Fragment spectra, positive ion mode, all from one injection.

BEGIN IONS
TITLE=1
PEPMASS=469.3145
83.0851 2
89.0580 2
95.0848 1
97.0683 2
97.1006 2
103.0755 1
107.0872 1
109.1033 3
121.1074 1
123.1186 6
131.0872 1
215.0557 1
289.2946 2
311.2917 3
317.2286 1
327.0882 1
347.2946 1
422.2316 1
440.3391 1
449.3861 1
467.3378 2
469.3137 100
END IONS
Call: Ion formula probably C24H46NaO7+. This ion alone may not settle the call. RT 359 s.

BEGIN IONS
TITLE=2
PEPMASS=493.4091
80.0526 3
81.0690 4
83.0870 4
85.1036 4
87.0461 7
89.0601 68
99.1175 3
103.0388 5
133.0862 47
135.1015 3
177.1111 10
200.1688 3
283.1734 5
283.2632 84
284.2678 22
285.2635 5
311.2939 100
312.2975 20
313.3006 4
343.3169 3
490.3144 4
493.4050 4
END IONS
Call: Ion formula C27H57O7+; adduct and structure open. A better scan would help confirm this. Much of the strong signal is not assigned to this ion. RT 352 s.

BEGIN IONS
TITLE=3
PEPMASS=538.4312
89.0599 3
133.0859 2
283.2631 100 C18H35O2+
284.2665 16
311.2944 2
521.4061 3
END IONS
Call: Likely CCCCCCCCCCCCCCCC(=O)OCCOCCOCCOCCOCCOCCO or a close isomer (C28H56O8, [M+NH4]+). RT 349 s.
Candidates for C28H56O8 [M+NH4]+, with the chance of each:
  CCCCCCCCCCCCCCCC(=O)OCCOCCOCCOCCOCCOCCO 72%
  none of these 28%

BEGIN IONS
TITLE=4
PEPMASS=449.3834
83.0860 5 C6H11+
85.1013 13 C6H13+
89.0599 100
90.0655 4
97.1013 8 C7H13+
107.0689 8
113.1309 5
133.0848 75
151.0945 7
155.1786 5 C11H23+
177.1140 18
183.1723 5
195.1265 5
211.2394 4
239.1468 22
283.2634 48
284.2659 13
299.2983 4
311.2973 40
312.3008 9
429.3351 5
449.3859 14 C25H53O6+ (precursor)
END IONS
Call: Ion C25H53O6+, likely [M+H]+ of C25H52O6; structure open. A better scan would help confirm this. RT 357 s.
Candidates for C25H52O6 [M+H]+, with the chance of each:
  CCCCCCCCCCCCCCCOCCOCCOCCOCCOCCO 28%
  CCCCCCCCOCCOCCOCCOCCOCCOCCCCCCC 6%
  CCCCCCCCCCOCCOCCOCCOCCOCCOCCCCC 4%
  none of these 62%

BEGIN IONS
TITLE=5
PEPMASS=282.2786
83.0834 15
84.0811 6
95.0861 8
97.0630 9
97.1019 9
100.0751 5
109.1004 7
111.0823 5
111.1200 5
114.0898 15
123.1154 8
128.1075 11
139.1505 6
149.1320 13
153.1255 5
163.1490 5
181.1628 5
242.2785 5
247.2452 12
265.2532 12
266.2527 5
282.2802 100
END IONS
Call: Low-mass fragments fit 100.0751 C5H10NO+, 84.0811 C5H10N+. No confident formula. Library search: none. RT 358 s.

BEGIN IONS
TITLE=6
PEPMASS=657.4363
107.0491 11 C7H7O+
147.0802 11 C10H11O+
149.0593 15 C9H9O2+
161.0816 11
163.1120 100 C11H15O+
164.1148 10
203.1443 10
205.1216 7 C13H17O2+
219.1740 40 C15H23O+
220.1788 8
267.1220 73 C14H19O5+
268.1256 12
323.1857 98 C18H27O5+
324.1876 16
415.1750 17 C23H27O7+
433.1855 50 C23H29O8+
434.1920 12 C23H30O8+•
471.2367 22 C27H35O7+
489.2495 36
527.3024 24
528.3069 9
545.3176 13
END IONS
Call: Tentatively CC(C)(C)c1cc(CCC(=O)OCC(CO)(CO)COC(=O)CCc2cc(C(C)(C)C)c(O)c(C(C)(C)C)c2)cc(C(C)(C)C)c1O (C39H60O8, [M+H]+). RT 356 s.
Candidates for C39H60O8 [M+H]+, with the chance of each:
  CC(C)(C)c1cc(CCC(=O)OCC(CO)(CO)COC(=O)CCc2cc(C(C)(C)C)c(O)c(C(C)(C)C)c2)cc(C(C)(C)C)c1O 62%
  CC(C)(C)c1cc(CCC(=O)OCC(C)(COC(=O)CCc2cc(C(C)(C)C)c(O)c(C(C)(C)C)c2)C(O)O)cc(C(C)(C)C)c1O 7%
  none of these 31%

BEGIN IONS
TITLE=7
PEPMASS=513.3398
87.0460 1
89.0595 3 C4H9O2+
95.0851 1 C7H11+
101.0613 1
121.1058 1
133.0835 1
139.0764 1
165.1661 1
177.1126 2 C8H17O4+
213.0744 1 C10H13O5+
275.1101 9 C10H20NaO7+
276.1149 1
283.1739 1 C12H27O7+
285.2664 1
311.2968 8
312.2913 1
312.3186 1
343.2513 1
455.3402 2
493.4141 1
511.3323 1
513.3396 100
END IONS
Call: Likely CCCCCCCCCCCCCCCC(=O)OCCOCCOCCOCCOCC(=O)O or a close isomer (C26H50O8, [M+Na]+). A better scan would help confirm this. RT 353 s.
Candidates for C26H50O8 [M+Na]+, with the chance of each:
  CCCCCCCCCCCCCCCC(=O)OCCOCCOCCOCCOCC(=O)O 70%
  none of these 30%

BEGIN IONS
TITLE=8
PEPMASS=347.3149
83.0495 4
85.1013 13 C6H13+
89.0596 100
90.0612 6
107.0696 10 C4H11O3+
125.0856 3
128.1523 5
133.0863 26
135.0947 3
141.1642 4 C10H21+
149.1315 3
151.0957 63 C6H15O4+
151.1424 5
152.0998 4
197.2243 4
198.2295 3
220.2132 3
232.1209 3
295.2468 4
303.2902 3
310.3062 3
331.2954 3
END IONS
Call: Likely 2-[2-(2-tetradecoxyethoxy)ethoxy]ethanol, CCCCCCCCCCCCCCOCCOCCOCCO or a close isomer (C20H42O4, [M+H]+). RT 347 s.
Candidates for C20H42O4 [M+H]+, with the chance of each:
  2-[2-(2-tetradecoxyethoxy)ethoxy]ethanol, CCCCCCCCCCCCCCOCCOCCOCCO 72%
  none of these 28%

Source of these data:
Sample origin: Homo sapiens
Instrument: maXis
Study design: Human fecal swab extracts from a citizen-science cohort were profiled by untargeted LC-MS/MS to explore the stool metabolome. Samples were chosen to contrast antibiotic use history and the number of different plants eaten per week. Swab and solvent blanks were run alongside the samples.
Material: feces (swab extract)
Extract: 90% ethanol
Project: AMG 500 09202016
